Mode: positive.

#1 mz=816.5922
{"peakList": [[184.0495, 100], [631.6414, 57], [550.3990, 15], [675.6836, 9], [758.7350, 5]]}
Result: Best ion formula, uncertain: C48H83NO7P+. This scan alone may not settle the call. (p = 0.74). Observed at 19.4 min.

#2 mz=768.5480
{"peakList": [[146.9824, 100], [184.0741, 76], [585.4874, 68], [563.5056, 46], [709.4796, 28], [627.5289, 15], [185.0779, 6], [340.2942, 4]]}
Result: Ion formula C43H77NO8P+; adduct and structure open. What was isolated is the M+2 isotope of that ion. Observed at 19.4 min.

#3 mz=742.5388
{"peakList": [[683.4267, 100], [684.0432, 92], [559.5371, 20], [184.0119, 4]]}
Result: Best ion formula, uncertain: C39H78NNaO8P+. This scan alone may not settle the call. Much of the strong signal is not assigned to this ion. Observed at 19.5 min.

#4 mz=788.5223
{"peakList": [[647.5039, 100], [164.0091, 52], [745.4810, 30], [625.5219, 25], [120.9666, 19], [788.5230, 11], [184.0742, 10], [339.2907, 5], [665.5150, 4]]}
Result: Best ion formula, uncertain: C43H76NNaO8P+. Class: Glycerophospholipids. (p = 0.84). Observed at 19.5 min.
Peak assignments: 788.5230 C43H76NNaO8P+ (precursor); 745.4810 C41H71NaO8P+; 647.5039 C41H68NaO4+; 339.2907 C21H39O3+; 164.0091 C2H8NNaO4P+

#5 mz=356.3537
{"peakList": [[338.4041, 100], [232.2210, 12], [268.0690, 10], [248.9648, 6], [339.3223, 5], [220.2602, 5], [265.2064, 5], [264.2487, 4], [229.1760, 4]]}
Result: Ion formula C22H46NO2+; adduct and structure open. Much of the strong signal is not assigned to this ion. Observed at 19.5 min.

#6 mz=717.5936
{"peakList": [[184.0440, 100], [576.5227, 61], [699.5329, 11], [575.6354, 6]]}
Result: Likely the lipid SM 35:1;O2 (C40H81N2O6P, [M+H]+). This scan alone may not settle the call. (p = 0.76). Observed at 19.5 min.

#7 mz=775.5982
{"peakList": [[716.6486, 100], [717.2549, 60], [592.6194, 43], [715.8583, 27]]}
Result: Best ion formula, uncertain: C42H84N2O8P+. Much of the strong signal is not assigned to this ion. Observed at 19.6 min.

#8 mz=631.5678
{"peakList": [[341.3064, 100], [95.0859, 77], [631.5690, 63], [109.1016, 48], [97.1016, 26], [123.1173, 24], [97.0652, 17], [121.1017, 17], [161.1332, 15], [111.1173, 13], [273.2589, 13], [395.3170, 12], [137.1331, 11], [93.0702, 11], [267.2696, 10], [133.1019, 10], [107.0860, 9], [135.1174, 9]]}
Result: C41H75O4+; most likely C41H76O5 as [M+H-H2O]+. No structure assigned. Class: Glycerolipids. (p = 0.91). Observed at 19.6 min.
Peak assignments: 631.5690 C41H75O4+ (precursor); 395.3170 C24H43O4+; 341.3064 C21H41O3+; 273.2589 C20H33+; 267.2696 C18H35O+; 161.1332 C12H17+; 137.1331 C10H17+; 135.1174 C10H15+; 133.1019 C10H13+; 123.1173 C9H15+; 121.1017 C9H13+; 111.1173 C8H15+; 109.1016 C8H13+; 107.0860 C8H11+; 97.1016 C7H13+; 97.0652 C6H9O+; 95.0859 C7H11+; 93.0702 C7H9+

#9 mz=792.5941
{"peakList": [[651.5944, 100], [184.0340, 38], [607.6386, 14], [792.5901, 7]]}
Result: Best ion formula, uncertain: C46H83NO7P+. This scan alone may not settle the call. Observed at 19.7 min.

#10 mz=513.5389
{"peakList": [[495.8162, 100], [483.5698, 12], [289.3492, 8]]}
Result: Likely inorganic or metal-containing ion. This scan alone may not settle the call. (p = 0.78). Observed at 19.8 min.

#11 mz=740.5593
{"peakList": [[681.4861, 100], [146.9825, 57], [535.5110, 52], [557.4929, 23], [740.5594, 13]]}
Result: A weak lead: PC O-32:1, C40H80NO7P, [M+Na]+. (p = 0.55). Observed at 20.0 min.
Peak assignments: 740.5594 C40H80NNaO7P+ (precursor); 681.4861 C37H71NaO7P+; 557.4929 C35H66NaO3+; 535.5110 C35H67O3+; 146.9825 C2H5NaO4P+

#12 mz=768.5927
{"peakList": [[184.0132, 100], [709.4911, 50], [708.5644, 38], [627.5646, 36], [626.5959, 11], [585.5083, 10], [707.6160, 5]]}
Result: Best ion formula, uncertain: C44H83NO7P+. (p = 0.51). Observed at 20.1 min.

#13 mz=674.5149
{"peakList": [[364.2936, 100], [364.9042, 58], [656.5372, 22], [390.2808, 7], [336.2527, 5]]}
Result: Best ion formula, uncertain: C37H73NO7P+. This scan alone may not settle the call. Observed at 20.1 min.

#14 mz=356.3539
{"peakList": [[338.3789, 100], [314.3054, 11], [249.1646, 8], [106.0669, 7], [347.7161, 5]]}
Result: Ion formula C22H46NO2+; adduct and structure open. Much of the strong signal is not assigned to this ion. Observed at 20.2 min.

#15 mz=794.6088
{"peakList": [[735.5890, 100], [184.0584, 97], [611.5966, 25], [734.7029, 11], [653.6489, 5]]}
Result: Best ion formula, uncertain: C46H85NO7P+. This scan alone may not settle the call. Observed at 20.2 min.

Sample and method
Organism or sample type: Homo sapiens
Acquired on: LTQ Orbitrap Velos
Study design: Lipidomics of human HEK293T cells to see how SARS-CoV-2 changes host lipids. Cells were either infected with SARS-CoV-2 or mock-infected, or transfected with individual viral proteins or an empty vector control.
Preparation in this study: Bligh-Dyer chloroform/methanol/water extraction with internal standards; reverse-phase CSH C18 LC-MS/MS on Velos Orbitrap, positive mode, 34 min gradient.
Material: cells
Treatment: viral protein NSP1 plasmid
Time: 48 h
Strain: HEK293T
Dataset: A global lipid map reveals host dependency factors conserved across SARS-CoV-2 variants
